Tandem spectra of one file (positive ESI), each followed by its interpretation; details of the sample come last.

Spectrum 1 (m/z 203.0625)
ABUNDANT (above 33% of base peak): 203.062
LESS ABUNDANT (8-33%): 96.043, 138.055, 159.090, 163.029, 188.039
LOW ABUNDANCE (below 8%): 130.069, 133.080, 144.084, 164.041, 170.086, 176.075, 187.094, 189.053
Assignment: The ion is C11H11N2S+. This scan alone may not settle the call. It comes off at 650 s.

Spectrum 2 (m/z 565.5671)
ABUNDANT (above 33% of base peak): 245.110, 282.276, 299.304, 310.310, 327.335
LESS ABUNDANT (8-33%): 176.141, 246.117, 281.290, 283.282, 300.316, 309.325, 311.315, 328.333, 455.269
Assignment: Tentative composition C36H73N2O2+. This scan alone may not settle the call. It comes off at 539 s.

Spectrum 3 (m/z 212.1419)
ABUNDANT (above 33% of base peak): 120.080 [C8H10N+], 212.143 [C15H18N+ precursor]
LESS ABUNDANT (8-33%): 112.077, 119.063, 168.079, 170.092
LOW ABUNDANCE (below 8%): 98.060, 114.092, 115.053 [C9H7+], 138.126, 153.071, 167.064, 169.079, 185.071
Assignment: Ion C15H18N+, likely [M+H]+ of C15H17N; structure open. This scan alone may not settle the call. (p = 0.91). It comes off at 529 s.
Ranked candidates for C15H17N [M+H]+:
dibemethine, CN(Cc1ccccc1)Cc1ccccc1, p=0.09
N-phenyl-4-propan-2-ylaniline, CC(C)c1ccc(Nc2ccccc2)cc1, p=0.05
something else, p=0.86

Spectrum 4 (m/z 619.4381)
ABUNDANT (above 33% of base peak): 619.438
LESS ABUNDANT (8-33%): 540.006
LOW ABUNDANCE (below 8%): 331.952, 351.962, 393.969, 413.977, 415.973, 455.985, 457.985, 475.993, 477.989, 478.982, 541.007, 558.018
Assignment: Tentative composition C31H64NaO10+. Another ion of the same compound would help confirm this. It comes off at 564 s.

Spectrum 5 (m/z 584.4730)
ABUNDANT (above 33% of base peak): 133.085 [C6H13O3+], 177.113 [C11H15NO+•], 371.230
LESS ABUNDANT (8-33%): 165.053 [C9H9O3+], 166.056, 178.112, 221.135, 241.081, 327.199 [C14H31O8+], 372.227, 378.207, 488.236, 567.263, 582.271
Assignment: Tentative composition C30H66NO9+. (p = 0.75). It comes off at 588 s.

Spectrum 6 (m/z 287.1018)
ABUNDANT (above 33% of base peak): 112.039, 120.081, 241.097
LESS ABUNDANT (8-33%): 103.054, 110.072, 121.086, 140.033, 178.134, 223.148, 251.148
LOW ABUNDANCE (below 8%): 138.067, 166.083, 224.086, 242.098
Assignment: Fragments with one fitting formula: 120.081 C8H10N+, 112.039 C5H6NO2+, 103.054 C8H7+. Commonly read as 120.081 (phenylalanine immonium), though other structures fit. No confident formula. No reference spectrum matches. It comes off at 508 s.

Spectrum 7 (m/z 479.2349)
ABUNDANT (above 33% of base peak): 263.124 [C13H20NaO4+], 310.124 [C13H21NNaO6+]
LESS ABUNDANT (8-33%): 123.118, 141.015 [C4H6NaO4+], 174.125 [C10H17NNa+], 175.126, 188.142 [C13H18N+], 264.135 [C15H20O4+•], 265.119, 287.210 [C18H27N2O+], 311.137, 385.234, 387.212, 432.222 [C21H33N2NaO6+•]
Assignment: Ion C22H36N2NaO8+, likely [M+Na]+ of C22H36N2O8; structure open. This scan alone may not settle the call. (p = 0.86). It comes off at 522 s.

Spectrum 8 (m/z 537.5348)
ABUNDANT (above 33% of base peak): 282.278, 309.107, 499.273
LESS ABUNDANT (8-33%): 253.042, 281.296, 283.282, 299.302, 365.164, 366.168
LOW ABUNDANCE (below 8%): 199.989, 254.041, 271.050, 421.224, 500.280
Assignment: [M+H]+ of C34H68N2O2; probably N-[2-(hexadecanoylamino)ethyl]hexadecanamide, CCCCCCCCCCCCCCCC(=O)NCCNC(=O)CCCCCCCCCCCCCCC or a near isomer. Much of the strong signal is not assigned to this ion. It comes off at 668 s.

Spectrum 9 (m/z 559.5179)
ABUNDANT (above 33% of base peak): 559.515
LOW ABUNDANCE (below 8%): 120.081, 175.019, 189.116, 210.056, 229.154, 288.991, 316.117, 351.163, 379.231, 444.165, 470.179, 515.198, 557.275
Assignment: Tentative composition C34H68N2NaO2+. Another ion of the same compound would help confirm this. It comes off at 656 s.

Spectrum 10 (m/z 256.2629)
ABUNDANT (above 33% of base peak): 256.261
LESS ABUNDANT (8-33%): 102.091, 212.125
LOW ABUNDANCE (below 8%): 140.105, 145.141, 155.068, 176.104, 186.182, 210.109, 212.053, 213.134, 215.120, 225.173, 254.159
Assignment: The ion is C16H34NO+. This scan alone may not settle the call. It comes off at 607 s.

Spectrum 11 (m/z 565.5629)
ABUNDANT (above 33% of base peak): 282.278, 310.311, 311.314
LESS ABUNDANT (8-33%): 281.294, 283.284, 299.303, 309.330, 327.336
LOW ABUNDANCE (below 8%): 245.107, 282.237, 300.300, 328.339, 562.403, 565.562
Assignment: Tentative composition C36H73N2O2+. This scan alone may not settle the call. It comes off at 598 s.

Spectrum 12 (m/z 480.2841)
ABUNDANT (above 33% of base peak): 174.129, 188.142 [C13H18N+]
LESS ABUNDANT (8-33%): 95.074, 175.128, 176.143 [C12H18N+], 189.146, 257.170, 287.210 [C18H27N2O+], 294.168 [C16H24NO4+], 296.157, 315.206 [C19H27N2O2+], 434.201, 477.256, 478.265
Assignment: Ion C28H38N3O4+, likely [M+H]+ of C28H37N3O4; structure open. (p = 0.75). It comes off at 526 s.
Ranked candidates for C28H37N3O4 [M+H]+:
COc1ccc(N2CC(C(=O)N3CCCC4=CC5CC(CN6CCCCC56)C43)CC2=O)c(OC)c1, p=0.09
CC1CN(C(C)CO)C(=O)c2cc(C34CCCCC3O4)cnc2OC1CN(C)Cc1ccccc1 (in silico), p=0.05
something else, p=0.86

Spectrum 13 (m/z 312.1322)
ABUNDANT (above 33% of base peak): 185.069 [C11H9N2O+], 213.065 [C12H9N2O2+], 266.128 [C16H16N3O+]
LESS ABUNDANT (8-33%): 167.055, 186.076, 248.117 [C16H14N3+]
LOW ABUNDANCE (below 8%): 154.122, 184.116, 194.076, 195.060, 221.106 [C15H13N2+], 249.121, 267.130, 268.302
Assignment: Tentatively CC(C)C(NC(=O)c1cc2c(cn1)[nH]c1ccccc12)C(=O)O (C17H17N3O3, [M+H]+). (p = 0.56). It comes off at 519 s.
Ranked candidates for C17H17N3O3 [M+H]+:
CC(C)C(NC(=O)c1cc2c(cn1)[nH]c1ccccc12)C(=O)O, p=0.56
CC(C)C(NC(=O)c1nccc2c1[nH]c1ccccc12)C(=O)O (in silico), p=0.05
something else, p=0.39

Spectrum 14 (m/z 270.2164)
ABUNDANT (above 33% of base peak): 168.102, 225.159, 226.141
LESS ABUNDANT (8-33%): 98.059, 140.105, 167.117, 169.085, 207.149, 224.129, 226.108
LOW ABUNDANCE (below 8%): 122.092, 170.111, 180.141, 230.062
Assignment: Tentative composition C14H28N3O2+. This scan alone may not settle the call. It comes off at 689 s.

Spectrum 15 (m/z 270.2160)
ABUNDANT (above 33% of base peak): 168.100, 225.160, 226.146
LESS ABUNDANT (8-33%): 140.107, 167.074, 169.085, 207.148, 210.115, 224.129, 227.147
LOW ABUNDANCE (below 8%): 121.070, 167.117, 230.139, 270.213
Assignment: Fragments with one fitting formula: 167.117 C9H15N2O+, 140.107 C8H14NO+. No confident formula. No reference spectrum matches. It comes off at 721 s.

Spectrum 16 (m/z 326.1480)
ABUNDANT (above 33% of base peak): 185.069 [C11H9N2O+], 213.065 [C12H9N2O2+], 280.144 [C17H18N3O+]
LESS ABUNDANT (8-33%): 167.058, 171.013, 186.074, 214.072, 281.149
LOW ABUNDANCE (below 8%): 195.058, 197.091, 224.081, 237.101, 282.147, 326.147 [C18H20N3O3+ precursor]
Assignment: Tentatively CC(C)CC(NC(=O)c1cc2c(cn1)[nH]c1ccccc12)C(=O)O or a related isomer (C18H19N3O3, [M+H]+). (p = 0.50). It comes off at 530 s.
Ranked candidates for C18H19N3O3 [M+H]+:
CC(C)CC(NC(=O)c1cc2c(cn1)[nH]c1ccccc12)C(=O)O, p=0.50
CCC(C)C(NC(=O)c1cc2c(cn1)[nH]c1ccccc12)C(=O)O, p=0.07
something else, p=0.43

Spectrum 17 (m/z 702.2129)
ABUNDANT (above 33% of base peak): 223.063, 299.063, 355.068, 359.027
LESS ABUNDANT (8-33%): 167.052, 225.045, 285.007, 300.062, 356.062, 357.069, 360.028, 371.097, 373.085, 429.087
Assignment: Likely siloxane background ion. (p = 0.95). It comes off at 635 s.

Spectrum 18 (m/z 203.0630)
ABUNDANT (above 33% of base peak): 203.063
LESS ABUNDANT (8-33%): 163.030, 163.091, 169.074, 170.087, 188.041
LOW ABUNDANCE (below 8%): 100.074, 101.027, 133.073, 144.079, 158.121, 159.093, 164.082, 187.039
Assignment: The ion is C11H11N2S+. This scan alone may not settle the call. It comes off at 610 s.

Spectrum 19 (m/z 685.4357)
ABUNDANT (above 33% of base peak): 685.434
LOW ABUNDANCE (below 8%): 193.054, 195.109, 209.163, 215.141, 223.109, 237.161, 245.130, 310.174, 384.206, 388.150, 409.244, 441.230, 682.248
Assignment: Tentative composition C42H63NaO4P+. Another ion of the same compound would help confirm this. It comes off at 605 s.

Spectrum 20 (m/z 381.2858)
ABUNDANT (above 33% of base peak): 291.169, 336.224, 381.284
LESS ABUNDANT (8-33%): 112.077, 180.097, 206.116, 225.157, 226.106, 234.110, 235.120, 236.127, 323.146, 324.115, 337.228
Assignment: Tentative composition C20H37N4O3+. This scan alone may not settle the call. Much of the strong signal is not assigned to this ion. It comes off at 599 s.

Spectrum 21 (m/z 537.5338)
ABUNDANT (above 33% of base peak): 282.278 [C18H36NO+]
LESS ABUNDANT (8-33%): 281.293 [C18H37N2+], 283.281, 299.307
LOW ABUNDANCE (below 8%): 107.062, 199.090, 235.106, 251.051, 269.166, 284.290, 285.107, 300.307, 311.299, 365.170
Assignment: Tentatively N-[2-(hexadecanoylamino)ethyl]hexadecanamide, CCCCCCCCCCCCCCCC(=O)NCCNC(=O)CCCCCCCCCCCCCCC or a related isomer (C34H68N2O2, [M+H]+). Class: Fatty Acyls. This scan alone may not settle the call. (p = 0.59). It comes off at 622 s.
Ranked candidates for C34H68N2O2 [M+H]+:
N-[2-(hexadecanoylamino)ethyl]hexadecanamide, CCCCCCCCCCCCCCCC(=O)NCCNC(=O)CCCCCCCCCCCCCCC, p=0.59
something else, p=0.41

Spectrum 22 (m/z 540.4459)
ABUNDANT (above 33% of base peak): 133.085, 256.262 [C16H34NO+], 282.278 [C18H36NO+], 283.268, 284.292 [C18H38NO+], 311.294, 327.196
LESS ABUNDANT (8-33%): 177.113, 257.269, 283.176, 285.303, 300.303, 302.307, 312.291
Assignment: Tentative composition C28H62NO8+. (p = 0.58). It comes off at 588 s.

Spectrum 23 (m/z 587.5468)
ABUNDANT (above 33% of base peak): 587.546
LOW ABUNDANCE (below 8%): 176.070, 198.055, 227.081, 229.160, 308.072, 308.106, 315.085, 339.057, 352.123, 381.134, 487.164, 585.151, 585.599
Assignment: Tentative composition C36H72N2NaO2+. Another ion of the same compound would help confirm this. It comes off at 645 s.

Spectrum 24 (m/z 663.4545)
ABUNDANT (above 33% of base peak): 495.266 [C30H40O4P+], 551.328 [C34H48O4P+]
LESS ABUNDANT (8-33%): 383.141, 439.201 [C26H32O4P+], 440.215, 496.265, 552.326, 607.386 [C38H56O4P+], 608.400, 663.452 [C42H64O4P+ precursor]
LOW ABUNDANCE (below 8%): 255.088, 497.263, 497.289, 609.397
Assignment: Likely Tris(2,4-di-tert-butylphenyl)phosphate, CC(C)(C)c1ccc(OP(=O)(Oc2ccc(C(C)(C)C)cc2C(C)(C)C)Oc2ccc(C(C)(C)C)cc2C(C)(C)C)c(C(C)(C)C)c1 (C42H63O4P, [M+H]+). (p = 0.80). It comes off at 603 s.
Ranked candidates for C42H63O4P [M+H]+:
Tris(2,4-di-tert-butylphenyl)phosphate, CC(C)(C)c1ccc(OP(=O)(Oc2ccc(C(C)(C)C)cc2C(C)(C)C)Oc2ccc(C(C)(C)C)cc2C(C)(C)C)c(C(C)(C)C)c1, p=0.80
something else, p=0.20

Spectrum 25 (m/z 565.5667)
ABUNDANT (above 33% of base peak): 282.279 [C18H36NO+], 310.309 [C20H40NO+]
LESS ABUNDANT (8-33%): 183.099, 215.138, 281.296, 283.284, 284.289, 299.304 [C18H39N2O+], 309.332, 311.291, 327.334 [C20H43N2O+]
LOW ABUNDANCE (below 8%): 227.068, 283.257, 562.539
Assignment: Tentatively N-[2-(hexadecanoylamino)ethyl]octadecanamide, CCCCCCCCCCCCCCCCCC(=O)NCCNC(=O)CCCCCCCCCCCCCCC or a related isomer (C36H72N2O2, [M+H]+). This scan alone may not settle the call. (p = 0.69). It comes off at 635 s.
Ranked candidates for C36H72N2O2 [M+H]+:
N-[2-(hexadecanoylamino)ethyl]octadecanamide, CCCCCCCCCCCCCCCCCC(=O)NCCNC(=O)CCCCCCCCCCCCCCC, p=0.69
something else, p=0.31

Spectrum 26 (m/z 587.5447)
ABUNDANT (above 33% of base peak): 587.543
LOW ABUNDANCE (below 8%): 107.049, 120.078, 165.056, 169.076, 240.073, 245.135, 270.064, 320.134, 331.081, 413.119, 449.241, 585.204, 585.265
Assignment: The ion is C36H72N2NaO2+. Another ion of the same compound would help confirm this. It comes off at 612 s.

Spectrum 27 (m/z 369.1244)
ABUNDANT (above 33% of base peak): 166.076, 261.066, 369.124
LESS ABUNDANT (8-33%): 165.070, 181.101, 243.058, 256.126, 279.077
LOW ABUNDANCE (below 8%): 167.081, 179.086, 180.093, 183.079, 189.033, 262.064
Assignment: The ion is C21H22O4P+. This scan alone may not settle the call. It comes off at 540 s.

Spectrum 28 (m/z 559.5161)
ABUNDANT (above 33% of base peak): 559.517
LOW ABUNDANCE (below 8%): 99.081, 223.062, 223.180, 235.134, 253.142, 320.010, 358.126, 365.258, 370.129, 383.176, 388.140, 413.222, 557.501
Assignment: The ion is C34H68N2NaO2+. Another ion of the same compound would help confirm this. It comes off at 625 s.

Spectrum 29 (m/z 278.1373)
ABUNDANT (above 33% of base peak): 120.080 [C8H10N+], 149.023 [C8H5O3+]
LESS ABUNDANT (8-33%): 121.083, 166.084, 251.080
LOW ABUNDANCE (below 8%): 103.051, 104.059, 121.028 [C7H5O2+], 149.060, 163.035, 168.061, 185.083, 233.067, 233.136
Assignment: Ion C15H20NO4+, likely [M+H]+ of C15H19NO4; structure open. Class: Carboxylic acids and derivatives. This scan alone may not settle the call. (p = 0.77). It comes off at 520 s.

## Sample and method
Organism or sample type: Cutibacterium acnes
Instrument: maXis
Sample: material: culture supernatant XAD16 extract; medium: BHI liquid medium; treatment: monoculture; setting: anaerobic culture; method: C18 reversed phase, ESI positive, maXis Q-TOF; strain: KPA171202
Study: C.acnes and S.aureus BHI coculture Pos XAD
